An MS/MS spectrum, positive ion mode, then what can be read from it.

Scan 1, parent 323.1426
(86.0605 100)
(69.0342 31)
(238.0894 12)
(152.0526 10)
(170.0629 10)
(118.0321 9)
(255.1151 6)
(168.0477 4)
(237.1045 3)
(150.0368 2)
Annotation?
Tentative composition C16H23N2O3S+. This scan alone may not settle the call. (p = 0.83). Observed at 1736 s.
Fragment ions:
  69.0342 = C4H5O+
  86.0605 = C4H8NO+
  118.0321 = C4H8NOS+
  152.0526 = C8H10NS+
  168.0477 = C8H10NOS+
  170.0629 = C8H12NOS+
  238.0894 = C12H16NO2S+ (C4H7NO lost)
  255.1151 = C12H19N2O2S+ (C4H4O lost)

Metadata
Organism: Streptomyces coelicolor
MS platform: Diones UltiMate 3000
Preparation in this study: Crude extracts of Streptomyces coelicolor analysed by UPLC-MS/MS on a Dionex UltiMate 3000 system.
Dataset: Streptomyces data August 2019
Repository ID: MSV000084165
